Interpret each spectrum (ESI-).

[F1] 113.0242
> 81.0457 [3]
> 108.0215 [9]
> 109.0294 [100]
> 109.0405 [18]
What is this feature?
Best ion formula, uncertain: C5H5O3-. Much of the strong signal is not assigned to this ion.

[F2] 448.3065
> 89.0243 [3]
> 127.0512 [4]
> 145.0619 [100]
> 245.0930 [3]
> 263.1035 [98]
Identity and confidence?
Best ion formula, uncertain: C26H42NO5-. Much of the strong signal is not assigned to this ion.

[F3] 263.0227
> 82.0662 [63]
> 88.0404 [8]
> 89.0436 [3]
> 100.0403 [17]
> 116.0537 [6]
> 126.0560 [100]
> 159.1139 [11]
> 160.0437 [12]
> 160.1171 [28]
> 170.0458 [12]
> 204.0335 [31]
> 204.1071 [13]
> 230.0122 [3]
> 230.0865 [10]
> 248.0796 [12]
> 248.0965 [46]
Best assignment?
No annotation.

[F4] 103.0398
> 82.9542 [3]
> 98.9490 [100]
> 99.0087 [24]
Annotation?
Best ion formula, uncertain: C4H7O3-. Much of the strong signal is not assigned to this ion.

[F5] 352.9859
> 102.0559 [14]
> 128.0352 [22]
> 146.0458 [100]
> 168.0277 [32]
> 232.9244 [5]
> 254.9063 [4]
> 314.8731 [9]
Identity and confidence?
By mass alone: 128.0352 C5H6NO3-, 102.0559 C4H8NO2-.

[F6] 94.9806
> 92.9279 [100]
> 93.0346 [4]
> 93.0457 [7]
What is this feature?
Best ion formula, uncertain: CH3O3S-. Much of the strong signal is not assigned to this ion.

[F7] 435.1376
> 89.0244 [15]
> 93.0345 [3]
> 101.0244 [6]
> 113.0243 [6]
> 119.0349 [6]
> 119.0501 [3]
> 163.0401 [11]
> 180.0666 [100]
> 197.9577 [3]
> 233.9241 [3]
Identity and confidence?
By mass alone: 113.0243 C5H5O3-, 101.0244 C4H5O3-, 89.0244 C3H5O3-. Often a marker: 89.0244 (lactate); isomers are possible. Candidate ion formulas, none certain: C15H23N4O11- 0.14.

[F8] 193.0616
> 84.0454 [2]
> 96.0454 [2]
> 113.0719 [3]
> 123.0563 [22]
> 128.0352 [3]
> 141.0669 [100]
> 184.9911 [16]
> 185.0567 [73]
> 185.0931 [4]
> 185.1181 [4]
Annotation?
Best ion formula, uncertain: C9H9N2O3-.

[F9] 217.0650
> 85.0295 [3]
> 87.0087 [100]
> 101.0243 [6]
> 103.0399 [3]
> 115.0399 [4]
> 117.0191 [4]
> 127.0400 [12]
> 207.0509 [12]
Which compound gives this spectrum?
By mass alone: 101.0243 C4H5O3-, 87.0087 C3H3O3-.

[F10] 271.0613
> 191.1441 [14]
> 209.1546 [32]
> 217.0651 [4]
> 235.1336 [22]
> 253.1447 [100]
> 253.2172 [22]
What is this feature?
Best ion formula, uncertain: C15H11O5-. Much of the strong signal is not assigned to this ion.

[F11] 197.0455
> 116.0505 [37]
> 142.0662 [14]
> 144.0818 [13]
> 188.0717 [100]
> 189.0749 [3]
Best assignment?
Best ion formula, uncertain: C9H9O5-. Much of the strong signal is not assigned to this ion.

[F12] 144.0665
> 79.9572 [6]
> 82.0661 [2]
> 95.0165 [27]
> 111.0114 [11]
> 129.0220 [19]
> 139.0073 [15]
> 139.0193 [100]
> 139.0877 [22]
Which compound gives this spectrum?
Best ion formula, uncertain: C6H10NO3-. Much of the strong signal is not assigned to this ion.

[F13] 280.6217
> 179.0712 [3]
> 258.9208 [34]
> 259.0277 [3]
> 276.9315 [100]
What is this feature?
Reads as inorganic or metal-containing ion. (p = 0.65).

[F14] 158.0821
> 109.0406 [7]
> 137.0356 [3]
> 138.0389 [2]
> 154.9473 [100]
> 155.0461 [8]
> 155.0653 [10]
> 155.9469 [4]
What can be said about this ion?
Best ion formula, uncertain: C7H12NO3-. Much of the strong signal is not assigned to this ion.

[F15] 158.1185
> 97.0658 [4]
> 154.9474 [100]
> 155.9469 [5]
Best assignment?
Best ion formula, uncertain: C8H16NO2-. Much of the strong signal is not assigned to this ion.

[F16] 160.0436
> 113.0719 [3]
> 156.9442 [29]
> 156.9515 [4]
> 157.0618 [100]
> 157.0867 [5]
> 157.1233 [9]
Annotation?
Best ion formula, uncertain: C6H10NO2S-. Much of the strong signal is not assigned to this ion.

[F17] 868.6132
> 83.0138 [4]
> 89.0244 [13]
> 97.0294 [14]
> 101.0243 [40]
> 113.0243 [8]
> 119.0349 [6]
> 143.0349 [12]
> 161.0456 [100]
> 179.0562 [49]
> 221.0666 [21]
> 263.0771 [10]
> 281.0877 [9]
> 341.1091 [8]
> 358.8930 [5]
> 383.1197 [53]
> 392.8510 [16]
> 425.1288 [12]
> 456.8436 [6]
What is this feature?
By mass alone: 113.0243 C5H5O3-, 101.0243 C4H5O3-, 89.0244 C3H5O3-.

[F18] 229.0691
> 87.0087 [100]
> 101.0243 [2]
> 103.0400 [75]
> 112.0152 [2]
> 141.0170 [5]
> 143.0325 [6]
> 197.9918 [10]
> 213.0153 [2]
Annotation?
By mass alone: 103.0400 C4H7O3-, 87.0087 C3H3O3-.

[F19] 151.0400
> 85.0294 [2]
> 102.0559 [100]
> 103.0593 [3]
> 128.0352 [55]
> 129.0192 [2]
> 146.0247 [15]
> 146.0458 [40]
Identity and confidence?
Composition C8H7O3-; not identified further. Much of the strong signal is not assigned to this ion.

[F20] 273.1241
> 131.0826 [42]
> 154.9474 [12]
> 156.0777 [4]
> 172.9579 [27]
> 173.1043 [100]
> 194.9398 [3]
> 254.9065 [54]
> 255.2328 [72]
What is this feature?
Unknown.

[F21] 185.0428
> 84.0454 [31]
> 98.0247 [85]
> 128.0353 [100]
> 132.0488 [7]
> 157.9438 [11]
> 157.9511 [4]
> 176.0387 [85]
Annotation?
By mass alone: 128.0353 C5H6NO3-.

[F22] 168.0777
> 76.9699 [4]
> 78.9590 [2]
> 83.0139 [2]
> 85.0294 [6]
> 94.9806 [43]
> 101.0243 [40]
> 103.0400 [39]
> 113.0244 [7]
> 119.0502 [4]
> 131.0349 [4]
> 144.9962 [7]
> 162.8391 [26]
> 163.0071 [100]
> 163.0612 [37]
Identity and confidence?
Best ion formula, uncertain: C7H10N3O2-. Much of the strong signal is not assigned to this ion.

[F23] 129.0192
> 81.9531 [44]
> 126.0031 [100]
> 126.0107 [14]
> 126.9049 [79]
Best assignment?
Composition C5H5O4-; not identified further. Much of the strong signal is not assigned to this ion.

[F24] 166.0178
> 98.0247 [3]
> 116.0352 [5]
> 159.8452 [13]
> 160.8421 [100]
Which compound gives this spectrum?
Reads as inorganic or metal-containing ion. (p = 0.65).

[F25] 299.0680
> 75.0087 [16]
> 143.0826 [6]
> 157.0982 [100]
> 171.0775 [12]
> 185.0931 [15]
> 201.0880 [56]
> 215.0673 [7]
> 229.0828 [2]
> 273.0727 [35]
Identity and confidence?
By mass alone: 143.0826 C6H11N2O2-, 75.0087 C2H3O3-.
